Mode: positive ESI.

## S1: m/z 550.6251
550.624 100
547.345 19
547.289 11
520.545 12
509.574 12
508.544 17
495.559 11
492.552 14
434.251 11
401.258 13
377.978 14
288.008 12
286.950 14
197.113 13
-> Best ion formula, uncertain: C38H80N+. A better scan would help confirm this. Much of the strong signal is not assigned to this ion. Retention time: 13.0 min.

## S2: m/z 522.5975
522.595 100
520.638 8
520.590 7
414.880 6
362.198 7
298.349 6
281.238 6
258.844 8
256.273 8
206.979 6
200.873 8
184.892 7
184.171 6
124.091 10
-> Best ion formula, uncertain: C36H76N+. Retention time: 13.2 min.

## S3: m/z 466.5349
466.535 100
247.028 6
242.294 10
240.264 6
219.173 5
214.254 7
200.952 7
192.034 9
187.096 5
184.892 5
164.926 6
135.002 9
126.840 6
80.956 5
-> Best ion formula, uncertain: C32H68N+. Retention time: 13.2 min.

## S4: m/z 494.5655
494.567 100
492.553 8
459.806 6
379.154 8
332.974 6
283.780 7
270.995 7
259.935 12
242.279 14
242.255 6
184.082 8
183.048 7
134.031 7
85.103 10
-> Best ion formula, uncertain: C34H72N+. Retention time: 13.3 min.

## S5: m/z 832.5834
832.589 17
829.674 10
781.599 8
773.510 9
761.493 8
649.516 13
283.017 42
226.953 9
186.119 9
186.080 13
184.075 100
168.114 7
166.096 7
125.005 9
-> Likely the lipid PC 40:7 (C48H82NO8P, [M+H]+). Retention time: 13.2 min.
Peak assignments: 832.589 C48H83NO8P+ precursor; 773.510 C45H74O8P+ (C3H9N lost); 283.017 C15H8O4P+

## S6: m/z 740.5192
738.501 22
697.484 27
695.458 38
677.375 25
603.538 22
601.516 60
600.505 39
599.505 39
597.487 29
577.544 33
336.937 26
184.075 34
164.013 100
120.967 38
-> Best ion formula, uncertain: C39H76NNaO8P+. A better scan would help confirm this. Retention time: 13.2 min.
Peak assignments: 697.484 C37H71NaO8P+ (C2H5N lost); 695.458 C37H69NaO8P+ (C2H7N lost); 601.516 C37H70NaO4+; 600.505 C33H72NNaO4P+

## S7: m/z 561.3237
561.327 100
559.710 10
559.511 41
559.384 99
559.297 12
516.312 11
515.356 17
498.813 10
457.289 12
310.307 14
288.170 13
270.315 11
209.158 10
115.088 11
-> Low-mass fragments fit 115.088 C5H11N2O+. Retention time: 13.0 min.

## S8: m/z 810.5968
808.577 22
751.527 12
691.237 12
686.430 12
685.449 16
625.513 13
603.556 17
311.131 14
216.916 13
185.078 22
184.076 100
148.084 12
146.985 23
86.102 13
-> Likely the lipid PC 38:4 (C46H84NO8P, [M+H]+). Retention time: 13.1 min.

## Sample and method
Species named by the depositors: Homo sapiens
Acquired on: maXis
Preparation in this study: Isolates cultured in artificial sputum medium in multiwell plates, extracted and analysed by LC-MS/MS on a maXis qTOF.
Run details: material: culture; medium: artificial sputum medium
Project: CF Strains ASM Media
